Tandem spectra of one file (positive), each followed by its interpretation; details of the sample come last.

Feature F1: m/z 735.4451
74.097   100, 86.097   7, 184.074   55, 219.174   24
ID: By mass alone: 86.097 C5H12N+, 74.097 C4H12N+. RT 6.9 min.

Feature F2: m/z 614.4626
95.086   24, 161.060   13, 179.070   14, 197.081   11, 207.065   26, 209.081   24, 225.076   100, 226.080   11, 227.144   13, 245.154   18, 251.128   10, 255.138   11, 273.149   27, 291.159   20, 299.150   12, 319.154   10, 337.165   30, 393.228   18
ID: By mass alone: 95.086 C7H11+. RT 7.5 min.

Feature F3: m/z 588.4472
121.065   5 C8H9O+, 123.081   4 C8H11O+, 139.076   8 C8H11O2+, 149.060   9 C9H9O2+, 167.070   11 C9H11O3+, 177.055   6 C10H9O3+, 185.081   7 C9H13O4+, 195.065   15 C10H11O4+, 213.076   100 C10H13O5+, 214.079   11, 269.139   8 C14H21O5+, 287.149   4 C14H23O6+
ID: Likely formula C32H58O8 ([M+NH4]+, ion C32H62NO8+). RT 7.4 min.
Ranked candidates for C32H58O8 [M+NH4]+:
tris(2-ethylhexyl) 2-acetyloxypropane-1,2,3-tricarboxylate, CCCCC(CC)COC(=O)CC(CC(=O)OCC(CC)CCCC)(OC(C)=O)C(=O)OCC(CC)CCCC, p=0.27
not listed, p=0.73

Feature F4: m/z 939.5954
65.076   6, 83.049   10 C5H7O+, 91.891   13, 163.112   8 C11H15O+, 166.162   6, 169.054   6, 181.933   7, 216.860   6, 219.175   100 C15H23O+, 220.178   10, 327.344   7, 367.836   6, 398.195   8, 540.635   7, 646.654   8, 729.353   8, 816.032   9, 905.674   8
ID: Best ion formula, uncertain: C56H84NaO10+. RT 7.3 min.
Ranked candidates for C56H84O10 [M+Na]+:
CC(C)(C)c1cc(CCC(=O)OCC(CO)(COC(=O)CCc2cc(C(C)(C)C)c(O)c(C(C)(C)C)c2)COC(=O)CCc2cc(C(C)(C)C)c(O)c(C(C)(C)C)c2)cc(C(C)(C)C)c1O, p=0.48
not listed, p=0.52

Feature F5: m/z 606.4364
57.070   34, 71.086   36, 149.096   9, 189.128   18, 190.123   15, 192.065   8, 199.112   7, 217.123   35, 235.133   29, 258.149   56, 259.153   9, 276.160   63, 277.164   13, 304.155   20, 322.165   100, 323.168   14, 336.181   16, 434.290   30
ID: By mass alone: 149.096 C10H13O+, 71.086 C5H11+, 57.070 C4H9+. RT 7.3 min.

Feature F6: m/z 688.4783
69.070   8 C5H9+, 83.049   11 C5H7O+, 89.060   7, 91.890   8, 107.049   14 C7H7O+, 149.060   11 C9H9O2+, 163.112   22 C11H15O+, 184.074   12 C9H12O4+•, 219.175   23 C15H23O+, 267.123   100 C14H19O5+, 268.126   11, 323.186   86 C18H27O5+, 324.189   20, 379.248   8 C22H35O5+, 415.175   17, 433.186   11 C23H29O8+, 471.238   11, 549.488   7
ID: Best ion formula, uncertain: C40H66NO8+. RT 6.5 min.

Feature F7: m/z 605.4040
57.070   16 C4H9+, 58.066   26, 69.070   7 C5H9+, 71.086   17 C5H11+, 76.076   16, 95.086   6 C7H11+, 133.065   18 C9H9O+, 135.117   8 C10H15+, 151.076   11 C9H11O2+, 161.060   34 C10H9O2+, 179.070   30 C10H11O3+, 189.055   17 C11H9O3+, 197.081   21 C10H13O4+, 207.065   39 C11H11O4+, 225.076   100 C11H13O5+, 226.079   14, 322.165   14, 605.403   16 C33H58NaO8+ precursor
ID: Likely formula C33H58O8 ([M+Na]+, ion C33H58NaO8+). Another ion of the same compound would help confirm this. RT 7.5 min.

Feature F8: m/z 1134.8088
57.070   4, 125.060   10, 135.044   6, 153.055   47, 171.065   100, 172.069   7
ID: By mass alone: 171.065 C8H11O4+, 153.055 C8H9O3+, 125.060 C7H9O2+. RT 7.2 min.

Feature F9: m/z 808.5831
57.070   6 C4H9+, 67.055   8 C5H7+, 71.073   4, 71.086   5 C5H11+, 81.070   10 C6H9+, 86.097   53 C5H12N+, 95.086   9 C7H11+, 109.101   5 C8H13+, 146.982   100 C2H5NaO4P+, 184.074   59, 185.077   7
ID: Best ion formula, uncertain: C44H84NNaO8P+. RT 6.9 min.

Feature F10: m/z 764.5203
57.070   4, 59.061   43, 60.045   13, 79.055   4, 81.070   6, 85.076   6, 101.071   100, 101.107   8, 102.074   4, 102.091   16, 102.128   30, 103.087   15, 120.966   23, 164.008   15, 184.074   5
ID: Best ion formula, uncertain: C43H75NO8P+. This scan alone may not settle the call. RT 7.1 min.

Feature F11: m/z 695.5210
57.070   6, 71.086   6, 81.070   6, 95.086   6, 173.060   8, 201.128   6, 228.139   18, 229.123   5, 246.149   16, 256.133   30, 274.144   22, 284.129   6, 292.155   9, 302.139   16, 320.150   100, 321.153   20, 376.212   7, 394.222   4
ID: By mass alone: 95.086 C7H11+, 81.070 C6H9+, 71.086 C5H11+, 57.070 C4H9+. RT 7.4 min.

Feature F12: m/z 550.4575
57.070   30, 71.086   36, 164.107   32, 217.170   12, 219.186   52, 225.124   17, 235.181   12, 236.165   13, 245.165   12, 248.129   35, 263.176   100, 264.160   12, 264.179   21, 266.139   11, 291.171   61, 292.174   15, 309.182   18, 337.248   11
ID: By mass alone: 164.107 C10H14NO+, 71.086 C5H11+, 57.070 C4H9+. Tentative formulas, best first: C32H60N3O4+ 0.14. RT 7.2 min.

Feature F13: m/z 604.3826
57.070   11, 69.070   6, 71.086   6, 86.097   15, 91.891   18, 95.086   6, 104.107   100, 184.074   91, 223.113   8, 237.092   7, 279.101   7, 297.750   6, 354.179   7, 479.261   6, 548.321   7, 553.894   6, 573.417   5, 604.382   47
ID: By mass alone: 104.107 C5H14NO+, 95.086 C7H11+, 86.097 C5H12N+, 71.086 C5H11+, 69.070 C5H9+, 57.070 C4H9+. Possible markers: 104.107 (choline). Tentative formulas, best first: C32H55NNaO8+ 0.17. RT 6.8 min.

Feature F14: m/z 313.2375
57.070   8 C4H9+, 71.086   10 C5H11+, 99.044   49 C5H7O2+, 105.034   6 C7H5O+, 127.039   100 C6H7O3+, 128.043   7, 145.049   5 C6H9O4+, 149.060   39 C9H9O2+, 183.102   10 C10H15O3+
ID: Likely formula C18H32O4 ([M+H]+, ion C18H33O4+). Likely class: Fatty Acyls. RT 6.6 min.

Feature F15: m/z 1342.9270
55.029   4, 57.070   51 C4H9+ (*C(C)(C)C), 147.117   8 C11H15+, 327.078   9 C18H16O4P+, 383.141   32 C22H24O4P+, 384.145   7, 439.204   69 C26H32O4P+, 440.208   15, 495.266   100 C30H40O4P+, 496.270   25, 551.329   31, 552.332   8, 607.392   18, 608.395   6, 663.454   17, 664.461   5
ID: Likely Tris(2,4-di-tert-butylphenyl)phosphate, CC(C)(C)c1ccc(OP(=O)(Oc2ccc(C(C)(C)C)cc2C(C)(C)C)Oc2ccc(C(C)(C)C)cc2C(C)(C)C)c(C(C)(C)C)c1 (C42H63O4P, [2M+NH4]+). Likely class: Organic phosphoric acids and derivatives. Another ion of the same compound would help confirm this. RT 7.1 min.

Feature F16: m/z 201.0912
91.892   6, 128.144   37, 131.974   8, 145.101   24 C11H13+ (loss of C2O2), 159.117   14, 173.096   100 C12H13O+ (loss of CO), 173.133   5, 174.100   12, 201.091   9 C13H13O2+ precursor
ID: Best ion formula, uncertain: C13H13O2+. This spectrum alone may not be enough to confirm it. RT 6.4 min.

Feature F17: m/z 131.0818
59.061   10 C2H7N2+ (loss of C3H4O2), 62.930   9, 71.061   5 C3H7N2+ (loss of C2H4O2), 72.081   32 C4H10N+ (loss of CHNO2), 85.076   100 C4H9N2+ (loss of CH2O2), 86.097   9, 87.092   5 C4H11N2+ (loss of CO2), 88.004   36, 88.087   5, 89.002   11, 97.010   15, 98.071   6, 113.107   4, 115.964   11, 117.960   5, 121.966   6
ID: Likely formula C5H10N2O2 ([M+H]+, ion C5H11N2O2+). RT 7.3 min.

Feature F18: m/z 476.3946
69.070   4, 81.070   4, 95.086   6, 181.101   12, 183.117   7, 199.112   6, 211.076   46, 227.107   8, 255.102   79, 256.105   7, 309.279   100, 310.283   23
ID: Ion formula C26H54NO6+; adduct and structure open. RT 6.9 min.

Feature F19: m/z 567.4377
57.070   5 C4H9+, 71.086   6 C5H11+, 147.117   5 C11H15+, 174.128   5 C12H16N+, 175.112   11 C12H15O+, 202.123   40 C13H16NO+, 203.126   4, 220.134   17 C13H18NO2+, 230.118   10 C14H16NO2+, 248.129   77 C14H18NO3+, 249.132   12, 266.139   100 C14H20NO4+, 267.143   13
ID: Best ion formula, uncertain: C32H59N2O6+. RT 7.1 min.

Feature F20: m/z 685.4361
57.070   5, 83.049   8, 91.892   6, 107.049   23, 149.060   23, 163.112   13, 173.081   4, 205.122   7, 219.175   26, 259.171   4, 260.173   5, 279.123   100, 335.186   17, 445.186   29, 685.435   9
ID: Ion formula C42H63NaO4P+; adduct and structure open. Another ion of the same compound would help confirm this. Much of the strong signal is not assigned to this ion. RT 7.0 min.

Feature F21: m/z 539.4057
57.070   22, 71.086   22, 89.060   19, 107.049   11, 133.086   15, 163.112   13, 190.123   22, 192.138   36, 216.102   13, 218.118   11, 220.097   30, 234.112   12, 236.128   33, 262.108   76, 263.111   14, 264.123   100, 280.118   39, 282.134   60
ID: Tentative formulas, best first: C30H55N2O6+ 0.87. If right, neutral C30H51NO6, [M+NH4]+. If C30H55N2O6+: main product ions: 282.134 C14H20NO5+, 280.118 C14H18NO5+, 264.123 C14H18NO4+, 262.108 C14H16NO4+, 236.128 C13H18NO3+, 234.112 C13H16NO3+, 220.097 C12H14NO3+, 218.118 C13H16NO2+, 216.102 C13H14NO2+, 192.138 C12H18NO+, 190.123 C12H16NO+, 163.112 C11H15O+, 107.049 C7H7O+, 71.086 C5H11+, 57.070 C4H9+. RT 6.8 min.

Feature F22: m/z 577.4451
57.070   32 C4H9+, 71.086   25 C5H11+, 81.070   24 C6H9+, 85.101   12 C6H13+, 95.086   21 C7H11+, 109.101   8 C8H13+, 119.086   100 C9H11+, 120.089   11, 127.112   9 C8H15O+, 133.065   17 C9H9O+, 155.143   13 C10H19O+, 184.074   11 C9H12O4+•, 211.096   71 C11H15O4+, 212.100   22, 355.285   12 C21H39O4+, 383.316   10 C23H43O4+, 411.348   8 C25H47O4+, 577.445   9 C33H62NaO6+ precursor
ID: Best ion formula, uncertain: C33H62NaO6+. RT 6.4 min.

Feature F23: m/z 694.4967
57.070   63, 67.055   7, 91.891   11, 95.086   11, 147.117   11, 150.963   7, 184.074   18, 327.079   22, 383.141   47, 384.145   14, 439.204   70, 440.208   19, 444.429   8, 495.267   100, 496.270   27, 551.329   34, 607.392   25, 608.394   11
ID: By mass alone: 147.117 C11H15+, 95.086 C7H11+, 67.055 C5H7+, 57.070 C4H9+. RT 7.0 min.

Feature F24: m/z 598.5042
57.070   76 C4H9+, 67.055   45 C5H7+, 71.086   61 C5H11+, 81.070   58 C6H9+, 83.086   23 C6H11+, 85.101   31 C6H13+, 93.070   30 C7H9+, 95.086   76 C7H11+, 109.101   28 C8H13+, 135.117   46 C10H15+, 155.143   28 C10H19O+, 254.103   39, 322.129   23, 327.254   25 C19H35O4+, 381.301   67 C23H41O4+, 383.317   26 C23H43O4+, 409.332   100 C25H45O4+, 411.348   36 C25H47O4+
ID: Best ion formula, uncertain: C35H68NO6+. RT 6.9 min.

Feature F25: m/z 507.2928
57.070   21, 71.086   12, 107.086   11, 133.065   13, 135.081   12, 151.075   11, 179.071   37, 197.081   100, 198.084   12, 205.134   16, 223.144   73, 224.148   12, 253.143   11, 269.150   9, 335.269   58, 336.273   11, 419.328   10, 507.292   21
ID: By mass alone: 135.081 C9H11O+, 107.086 C8H11+, 71.086 C5H11+, 57.070 C4H9+. RT 6.6 min.

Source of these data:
Organism or sample type: Mus musculus
Instrument: Q Exactive
Sample: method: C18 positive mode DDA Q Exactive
Title: Maternal Infant Mouse Antibiotics
Keywords: antibiotics, milk
